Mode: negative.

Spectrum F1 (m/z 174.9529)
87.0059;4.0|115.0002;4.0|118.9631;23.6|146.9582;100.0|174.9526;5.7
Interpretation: Reads as inorganic or metal-containing ion. Collision energy 30.

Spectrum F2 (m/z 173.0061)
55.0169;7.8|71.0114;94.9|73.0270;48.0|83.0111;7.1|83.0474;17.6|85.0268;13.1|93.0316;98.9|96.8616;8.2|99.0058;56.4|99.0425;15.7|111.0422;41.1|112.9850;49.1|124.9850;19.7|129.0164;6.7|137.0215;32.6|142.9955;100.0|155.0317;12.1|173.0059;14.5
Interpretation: Neutral losses: CH2O to 142.9955, C2H4O2 to 112.9850, C2H2O3 to 99.0058. Collision energy 30.

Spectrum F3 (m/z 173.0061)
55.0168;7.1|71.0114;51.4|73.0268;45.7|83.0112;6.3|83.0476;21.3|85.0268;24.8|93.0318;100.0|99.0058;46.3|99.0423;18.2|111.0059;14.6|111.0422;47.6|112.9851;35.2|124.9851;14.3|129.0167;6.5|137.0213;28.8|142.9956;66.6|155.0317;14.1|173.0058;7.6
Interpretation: Neutral losses: CH2O to 142.9956, C2H4O2 to 112.9851, C2H2O3 to 99.0058. Collision energy 30.

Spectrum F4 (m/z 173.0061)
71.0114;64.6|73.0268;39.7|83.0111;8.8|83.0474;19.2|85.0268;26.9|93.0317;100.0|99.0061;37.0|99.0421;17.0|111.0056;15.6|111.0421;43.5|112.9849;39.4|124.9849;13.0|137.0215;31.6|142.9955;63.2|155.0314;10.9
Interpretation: Neutral losses: CH2O to 142.9955, C2H4O2 to 112.9849, C2H2O3 to 99.0061. Collision energy 30.

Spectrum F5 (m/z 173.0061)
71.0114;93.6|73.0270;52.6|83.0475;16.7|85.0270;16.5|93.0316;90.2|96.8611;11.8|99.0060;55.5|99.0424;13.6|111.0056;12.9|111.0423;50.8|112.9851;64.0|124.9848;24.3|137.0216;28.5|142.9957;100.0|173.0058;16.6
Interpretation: Neutral losses: CH2O to 142.9957, C2H4O2 to 112.9851, C2H2O3 to 99.0060. Collision energy 30.

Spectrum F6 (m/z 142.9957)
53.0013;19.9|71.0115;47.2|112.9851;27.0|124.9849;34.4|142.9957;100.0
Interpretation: Reads as inorganic or metal-containing ion. Collision energy 30.

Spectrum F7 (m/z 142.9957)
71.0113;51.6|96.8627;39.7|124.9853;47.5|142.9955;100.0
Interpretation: Tentative composition C3H2F3O3-. Collision energy 30.
Assigned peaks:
142.9955: C3H2F3O3- precursor
124.9853: C3F3O2-
71.0113: CH2F3-

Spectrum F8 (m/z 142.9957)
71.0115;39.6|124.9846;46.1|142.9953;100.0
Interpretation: Tentative composition C3H2F3O3-. A better scan would help confirm this. Collision energy 30.
Assigned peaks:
142.9953: C3H2F3O3- precursor
124.9846: C3F3O2-
71.0115: CH2F3-

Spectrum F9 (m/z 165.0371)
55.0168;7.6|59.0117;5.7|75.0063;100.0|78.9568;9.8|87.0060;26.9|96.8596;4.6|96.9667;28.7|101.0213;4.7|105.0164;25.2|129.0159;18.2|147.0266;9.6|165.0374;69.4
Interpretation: Neutral losses: 2 H2O to 129.0159, C2H4O2 to 105.0164. Collision energy 30.

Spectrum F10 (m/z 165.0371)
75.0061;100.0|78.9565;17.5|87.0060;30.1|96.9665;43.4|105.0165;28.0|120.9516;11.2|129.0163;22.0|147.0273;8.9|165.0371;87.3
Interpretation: Neutral losses: 2 H2O to 129.0163, C2H4O2 to 105.0165. Collision energy 30.

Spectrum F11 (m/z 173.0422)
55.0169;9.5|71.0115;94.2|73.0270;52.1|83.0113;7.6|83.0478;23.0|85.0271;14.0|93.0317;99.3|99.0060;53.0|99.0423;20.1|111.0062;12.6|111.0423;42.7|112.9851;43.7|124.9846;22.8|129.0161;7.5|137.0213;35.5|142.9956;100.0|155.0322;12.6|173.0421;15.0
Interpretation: Neutral losses: 2 H2O to 137.0213, C2H2O3 to 99.0423. Collision energy 30.

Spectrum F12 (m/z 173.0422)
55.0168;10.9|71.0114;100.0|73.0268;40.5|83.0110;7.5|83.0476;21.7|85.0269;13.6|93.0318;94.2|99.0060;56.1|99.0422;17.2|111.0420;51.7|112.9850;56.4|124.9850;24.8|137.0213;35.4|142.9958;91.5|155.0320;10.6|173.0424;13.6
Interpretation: Neutral losses: 2 H2O to 137.0213, C2H2O3 to 99.0422. Collision energy 30.

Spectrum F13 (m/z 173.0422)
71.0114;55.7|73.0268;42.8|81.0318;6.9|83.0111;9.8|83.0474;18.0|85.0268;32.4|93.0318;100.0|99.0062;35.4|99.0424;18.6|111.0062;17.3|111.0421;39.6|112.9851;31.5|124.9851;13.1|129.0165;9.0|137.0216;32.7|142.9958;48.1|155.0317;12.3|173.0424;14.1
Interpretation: Neutral losses: H2O to 155.0317, C2H2O3 to 99.0424. Collision energy 30.

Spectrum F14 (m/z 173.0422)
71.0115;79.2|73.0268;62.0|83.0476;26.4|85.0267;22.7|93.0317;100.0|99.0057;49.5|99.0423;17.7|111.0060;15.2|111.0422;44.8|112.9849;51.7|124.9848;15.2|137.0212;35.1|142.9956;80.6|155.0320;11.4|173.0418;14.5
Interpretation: Neutral losses: 2 H2O to 137.0212, C2H2O3 to 99.0423. Collision energy 30.

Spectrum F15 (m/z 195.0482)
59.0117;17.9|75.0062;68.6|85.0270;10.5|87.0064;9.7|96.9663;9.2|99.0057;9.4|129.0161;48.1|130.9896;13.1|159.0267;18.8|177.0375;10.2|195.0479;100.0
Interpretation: Neutral losses: H2O to 177.0375, 2 H2O to 159.0267. Collision energy 30.

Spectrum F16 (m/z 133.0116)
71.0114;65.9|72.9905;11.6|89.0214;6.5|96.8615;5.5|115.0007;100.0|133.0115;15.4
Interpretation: Neutral losses: H2O to 115.0007, C2H4O2 to 72.9905. Collision energy 30.

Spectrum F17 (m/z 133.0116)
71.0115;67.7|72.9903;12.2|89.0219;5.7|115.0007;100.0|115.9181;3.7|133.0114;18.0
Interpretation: Neutral losses: H2O to 115.0007, C2H4O2 to 72.9903. Collision energy 30.

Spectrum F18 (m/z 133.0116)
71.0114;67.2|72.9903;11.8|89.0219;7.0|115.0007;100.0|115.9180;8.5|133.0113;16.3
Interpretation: Neutral losses: H2O to 115.0007, C2H4O2 to 72.9903. Collision energy 30.

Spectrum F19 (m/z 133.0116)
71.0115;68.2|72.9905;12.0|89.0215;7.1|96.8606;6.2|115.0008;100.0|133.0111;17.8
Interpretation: Neutral losses: H2O to 115.0008, C2H4O2 to 72.9905. Collision energy 30.

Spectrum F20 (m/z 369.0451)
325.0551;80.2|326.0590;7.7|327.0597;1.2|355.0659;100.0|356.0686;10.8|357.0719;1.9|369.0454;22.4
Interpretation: Composition C15H13O11-; not identified further. A better scan would help confirm this. Much of the strong signal is not assigned to this ion.

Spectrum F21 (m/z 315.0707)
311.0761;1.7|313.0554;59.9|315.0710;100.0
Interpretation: Tentative composition C13H15O9-. A better scan would help confirm this.

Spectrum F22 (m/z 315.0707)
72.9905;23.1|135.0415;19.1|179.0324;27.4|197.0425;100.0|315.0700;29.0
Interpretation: C13H15O9-; most likely C13H16O9 as [M-H]-. No structure assigned. Collision energy 30.
Assigned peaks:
315.0700: C13H15O9- precursor
197.0425: C9H9O5-
179.0324: C9H7O4-

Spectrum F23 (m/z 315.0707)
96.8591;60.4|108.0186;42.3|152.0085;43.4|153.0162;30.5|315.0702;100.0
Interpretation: Tentative composition C13H15O9-. A better scan would help confirm this. Much of the strong signal is not assigned to this ion. Collision energy 30.

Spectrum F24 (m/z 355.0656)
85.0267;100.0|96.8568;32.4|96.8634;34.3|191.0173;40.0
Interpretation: Composition C15H15O10-; not identified further. Much of the strong signal is not assigned to this ion. Collision energy 30.

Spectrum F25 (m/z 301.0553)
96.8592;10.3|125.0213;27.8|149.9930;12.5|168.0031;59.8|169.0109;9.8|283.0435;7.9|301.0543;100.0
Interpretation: Candidate ion formulas, none certain: C13H9N4O5- (88% of fragment height). Neutral losses: H2O to 283.0435, C5H8O4 to 169.0109. Collision energy 30.
